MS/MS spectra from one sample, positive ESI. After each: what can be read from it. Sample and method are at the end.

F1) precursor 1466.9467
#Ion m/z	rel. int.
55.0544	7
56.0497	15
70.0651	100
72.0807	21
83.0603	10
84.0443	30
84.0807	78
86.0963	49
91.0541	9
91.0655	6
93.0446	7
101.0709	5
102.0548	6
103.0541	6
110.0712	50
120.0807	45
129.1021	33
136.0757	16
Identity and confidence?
Small ions: 136.0757 C8H10NO+, 129.1021 C6H13N2O+, 120.0807 C8H10N+, 110.0712 C5H8N3+, 103.0541 C8H7+, 102.0548 C4H8NO2+, 93.0446 C5H5N2+, 91.0541 C7H7+, 86.0963 C5H12N+, 84.0807 C5H10N+, 84.0443 C4H6NO+, 83.0603 C4H7N2+, 72.0807 C4H10N+, 70.0651 C4H8N+, 56.0497 C3H6N+, 55.0544 C4H7+. Often a marker: 136.0757 (tyrosine immonium), 120.0807 (phenylalanine immonium), 110.0712 (histidine immonium); isomers are possible. It comes off at 301 s.

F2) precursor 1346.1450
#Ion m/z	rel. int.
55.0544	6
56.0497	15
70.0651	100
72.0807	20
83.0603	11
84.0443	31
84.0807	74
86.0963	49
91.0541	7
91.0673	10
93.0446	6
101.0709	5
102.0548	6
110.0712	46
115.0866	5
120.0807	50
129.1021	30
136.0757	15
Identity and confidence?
Small ions: 136.0757 C8H10NO+, 129.1021 C6H13N2O+, 120.0807 C8H10N+, 115.0866 C5H11N2O+, 110.0712 C5H8N3+, 102.0548 C4H8NO2+, 101.0709 C4H9N2O+, 93.0446 C5H5N2+, 91.0541 C7H7+, 86.0963 C5H12N+, 84.0807 C5H10N+, 84.0443 C4H6NO+, 83.0603 C4H7N2+, 72.0807 C4H10N+, 70.0651 C4H8N+, 56.0497 C3H6N+, 55.0544 C4H7+. Often a marker: 120.0807 (phenylalanine immonium), 110.0712 (histidine immonium), 86.0963 (leucine or isoleucine immonium); isomers are possible. It comes off at 301 s.

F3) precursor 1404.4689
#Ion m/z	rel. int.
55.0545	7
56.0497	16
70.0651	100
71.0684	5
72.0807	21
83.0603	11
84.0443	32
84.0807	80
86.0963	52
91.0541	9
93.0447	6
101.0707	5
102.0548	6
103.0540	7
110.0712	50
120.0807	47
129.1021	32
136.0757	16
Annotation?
Small ions: 136.0757 C8H10NO+, 129.1021 C6H13N2O+, 120.0807 C8H10N+, 110.0712 C5H8N3+, 103.0540 C8H7+, 102.0548 C4H8NO2+, 101.0707 C4H9N2O+, 93.0447 C5H5N2+, 91.0541 C7H7+, 86.0963 C5H12N+, 84.0807 C5H10N+, 84.0443 C4H6NO+, 83.0603 C4H7N2+, 72.0807 C4H10N+, 70.0651 C4H8N+, 56.0497 C3H6N+, 55.0545 C4H7+. Often a marker: 136.0757 (tyrosine immonium), 120.0807 (phenylalanine immonium), 110.0712 (histidine immonium); isomers are possible. It comes off at 302 s.

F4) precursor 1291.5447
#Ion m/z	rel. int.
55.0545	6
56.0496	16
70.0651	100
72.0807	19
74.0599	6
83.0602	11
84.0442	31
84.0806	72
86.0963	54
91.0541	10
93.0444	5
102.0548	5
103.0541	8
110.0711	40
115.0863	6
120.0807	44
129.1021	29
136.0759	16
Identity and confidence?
Small ions: 136.0759 C8H10NO+, 129.1021 C6H13N2O+, 120.0807 C8H10N+, 115.0863 C5H11N2O+, 110.0711 C5H8N3+, 103.0541 C8H7+, 102.0548 C4H8NO2+, 93.0444 C5H5N2+, 91.0541 C7H7+, 86.0963 C5H12N+, 84.0806 C5H10N+, 84.0442 C4H6NO+, 83.0602 C4H7N2+, 74.0599 C3H8NO+, 72.0807 C4H10N+, 70.0651 C4H8N+, 56.0496 C3H6N+, 55.0545 C4H7+. Often a marker: 136.0759 (tyrosine immonium), 120.0807 (phenylalanine immonium), 110.0711 (histidine immonium); isomers are possible. It comes off at 302 s.

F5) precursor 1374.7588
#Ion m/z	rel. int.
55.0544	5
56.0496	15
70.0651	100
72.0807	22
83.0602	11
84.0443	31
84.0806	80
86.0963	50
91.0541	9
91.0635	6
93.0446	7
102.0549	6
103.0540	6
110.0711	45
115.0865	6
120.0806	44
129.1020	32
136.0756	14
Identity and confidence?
Small ions: 136.0756 C8H10NO+, 129.1020 C6H13N2O+, 120.0806 C8H10N+, 115.0865 C5H11N2O+, 110.0711 C5H8N3+, 103.0540 C8H7+, 102.0549 C4H8NO2+, 93.0446 C5H5N2+, 91.0541 C7H7+, 86.0963 C5H12N+, 84.0806 C5H10N+, 84.0443 C4H6NO+, 83.0602 C4H7N2+, 72.0807 C4H10N+, 70.0651 C4H8N+, 56.0496 C3H6N+, 55.0544 C4H7+. Often a marker: 120.0806 (phenylalanine immonium), 110.0711 (histidine immonium), 86.0963 (leucine or isoleucine immonium); isomers are possible. It comes off at 300 s.

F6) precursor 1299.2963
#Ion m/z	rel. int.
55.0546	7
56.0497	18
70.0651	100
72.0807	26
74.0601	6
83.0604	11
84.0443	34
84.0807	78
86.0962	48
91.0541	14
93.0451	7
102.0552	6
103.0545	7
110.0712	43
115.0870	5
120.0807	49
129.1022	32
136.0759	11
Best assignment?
Small ions: 136.0759 C8H10NO+, 129.1022 C6H13N2O+, 120.0807 C8H10N+, 115.0870 C5H11N2O+, 110.0712 C5H8N3+, 103.0545 C8H7+, 102.0552 C4H8NO2+, 93.0451 C5H5N2+, 91.0541 C7H7+, 86.0962 C5H12N+, 84.0807 C5H10N+, 84.0443 C4H6NO+, 83.0604 C4H7N2+, 74.0601 C3H8NO+, 72.0807 C4H10N+, 70.0651 C4H8N+, 56.0497 C3H6N+, 55.0546 C4H7+. Often a marker: 120.0807 (phenylalanine immonium), 110.0712 (histidine immonium), 86.0962 (leucine or isoleucine immonium); isomers are possible. It comes off at 301 s.

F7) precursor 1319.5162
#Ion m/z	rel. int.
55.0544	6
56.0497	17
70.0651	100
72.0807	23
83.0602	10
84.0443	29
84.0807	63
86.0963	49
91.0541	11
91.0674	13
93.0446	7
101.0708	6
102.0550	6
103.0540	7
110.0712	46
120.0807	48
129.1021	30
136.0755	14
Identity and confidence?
Small ions: 136.0755 C8H10NO+, 129.1021 C6H13N2O+, 120.0807 C8H10N+, 110.0712 C5H8N3+, 103.0540 C8H7+, 102.0550 C4H8NO2+, 101.0708 C4H9N2O+, 93.0446 C5H5N2+, 91.0541 C7H7+, 86.0963 C5H12N+, 84.0807 C5H10N+, 84.0443 C4H6NO+, 83.0602 C4H7N2+, 72.0807 C4H10N+, 70.0651 C4H8N+, 56.0497 C3H6N+, 55.0544 C4H7+. Often a marker: 120.0807 (phenylalanine immonium), 110.0712 (histidine immonium), 86.0963 (leucine or isoleucine immonium); isomers are possible. It comes off at 301 s.

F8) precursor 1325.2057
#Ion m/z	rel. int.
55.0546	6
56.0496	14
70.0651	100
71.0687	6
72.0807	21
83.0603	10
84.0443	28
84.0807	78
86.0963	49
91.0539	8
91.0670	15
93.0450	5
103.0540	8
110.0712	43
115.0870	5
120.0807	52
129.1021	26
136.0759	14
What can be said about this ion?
Small ions: 136.0759 C8H10NO+, 129.1021 C6H13N2O+, 120.0807 C8H10N+, 115.0870 C5H11N2O+, 110.0712 C5H8N3+, 103.0540 C8H7+, 91.0539 C7H7+, 86.0963 C5H12N+, 84.0807 C5H10N+, 84.0443 C4H6NO+, 83.0603 C4H7N2+, 72.0807 C4H10N+, 70.0651 C4H8N+, 56.0496 C3H6N+, 55.0546 C4H7+. Often a marker: 120.0807 (phenylalanine immonium), 110.0712 (histidine immonium), 86.0963 (leucine or isoleucine immonium); isomers are possible. It comes off at 301 s.

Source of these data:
Sample origin: Mus musculus
Acquired on: Q Exactive
Preparation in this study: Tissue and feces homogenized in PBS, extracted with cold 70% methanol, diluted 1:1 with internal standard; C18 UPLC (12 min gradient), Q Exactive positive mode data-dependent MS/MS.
Extract: 70% methanol
Genotype: wild type
Material: blood serum
Project: BAAT knockout mouse metabolome
MassIVE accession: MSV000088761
